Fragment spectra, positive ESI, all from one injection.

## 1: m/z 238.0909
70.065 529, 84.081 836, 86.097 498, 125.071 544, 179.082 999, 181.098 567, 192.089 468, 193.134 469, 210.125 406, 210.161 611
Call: By mass alone: 86.097 C5H12N+, 84.081 C5H10N+, 70.065 C4H8N+. Commonly read as 86.097 (leucine or isoleucine immonium), 84.081 (lysine or pipecolate immonium), 70.065 (proline immonium), though other structures fit. Energy setting: 30.

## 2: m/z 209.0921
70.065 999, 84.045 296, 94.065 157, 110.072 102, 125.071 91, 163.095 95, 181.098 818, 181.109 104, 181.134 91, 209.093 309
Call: Tentatively Kynurenine, Nc1ccccc1C(=O)CC(N)C(=O)O (C10H12N2O3, [M+H]+). Energy setting: 30.
Peak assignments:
- 70.065 = C4H8N+
- 84.045 = C4H6NO+
- 94.065 = C6H8N+
- 125.071 = C6H9N2O+ loss of C4H4O2
- 181.098 = C9H13N2O2+ loss of CO
- 209.093 = C10H13N2O3+ precursor
Chance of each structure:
- Kynurenine, Nc1ccccc1C(=O)CC(N)C(=O)O as [M+H]+ 0.62
- Cyclo(Pro-Glu), O=C(O)CCC1NC(=O)C2CCCN2C1=O as [M+H-H2O]+ 0.05
- something else 0.33

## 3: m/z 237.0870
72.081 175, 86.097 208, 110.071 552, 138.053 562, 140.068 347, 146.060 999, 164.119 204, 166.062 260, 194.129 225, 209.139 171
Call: Tentative composition C11H13N2O4+. This scan alone may not settle the call. Energy setting: 30.

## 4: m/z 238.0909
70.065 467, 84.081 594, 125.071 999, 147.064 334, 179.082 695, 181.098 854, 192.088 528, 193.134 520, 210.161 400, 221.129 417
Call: By mass alone: 84.081 C5H10N+, 70.065 C4H8N+. Commonly read as 84.081 (lysine or pipecolate immonium), 70.065 (proline immonium), though other structures fit. Energy setting: 30.

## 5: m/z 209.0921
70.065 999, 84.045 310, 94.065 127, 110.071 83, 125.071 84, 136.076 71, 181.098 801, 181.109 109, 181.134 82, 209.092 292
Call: Tentatively Kynurenine, Nc1ccccc1C(=O)CC(N)C(=O)O (C10H12N2O3, [M+H]+). Energy setting: 30.
Peak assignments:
- 70.065 = C4H8N+
- 84.045 = C4H6NO+
- 94.065 = C6H8N+
- 125.071 = C6H9N2O+ loss of C4H4O2
- 136.076 = C8H10NO+ loss of C2H3NO2
- 181.098 = C9H13N2O2+ loss of CO
- 209.092 = C10H13N2O3+ precursor
Chance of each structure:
- Kynurenine, Nc1ccccc1C(=O)CC(N)C(=O)O as [M+H]+ 0.62
- Cyclo(Pro-Glu), O=C(O)CCC1NC(=O)C2CCCN2C1=O as [M+H-H2O]+ 0.05
- something else 0.33

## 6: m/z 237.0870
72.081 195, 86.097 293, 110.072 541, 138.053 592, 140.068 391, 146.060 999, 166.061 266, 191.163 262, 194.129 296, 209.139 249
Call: Tentative composition C11H13N2O4+. This scan alone may not settle the call. Energy setting: 30.

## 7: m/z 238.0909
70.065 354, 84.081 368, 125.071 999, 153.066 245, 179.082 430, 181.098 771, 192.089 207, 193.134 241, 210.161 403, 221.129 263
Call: Tentative composition C11H13N2O4+. The selected precursor is its M+1 isotope peak. Energy setting: 30.

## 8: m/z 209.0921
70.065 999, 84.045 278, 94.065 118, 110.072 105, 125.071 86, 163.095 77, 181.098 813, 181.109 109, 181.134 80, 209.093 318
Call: Tentatively Kynurenine, Nc1ccccc1C(=O)CC(N)C(=O)O (C10H12N2O3, [M+H]+). Energy setting: 30.
Peak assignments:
- 70.065 = C4H8N+
- 84.045 = C4H6NO+
- 94.065 = C6H8N+
- 125.071 = C6H9N2O+ loss of C4H4O2
- 181.098 = C9H13N2O2+ loss of CO
- 209.093 = C10H13N2O3+ precursor
Chance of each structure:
- Kynurenine, Nc1ccccc1C(=O)CC(N)C(=O)O as [M+H]+ 0.62
- Cyclo(Pro-Glu), O=C(O)CCC1NC(=O)C2CCCN2C1=O as [M+H-H2O]+ 0.05
- something else 0.33

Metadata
Organism: Bacteroides uniformis
Instrument: Thermo Orbitrap Exploris 480
Study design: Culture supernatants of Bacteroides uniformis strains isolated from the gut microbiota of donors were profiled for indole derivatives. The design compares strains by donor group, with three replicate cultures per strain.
Material: culture supernatant
Strain: strain A9
Medium: tryptic soy broth
Run details: condition: Control; sample source: Human gut bacteria
Study: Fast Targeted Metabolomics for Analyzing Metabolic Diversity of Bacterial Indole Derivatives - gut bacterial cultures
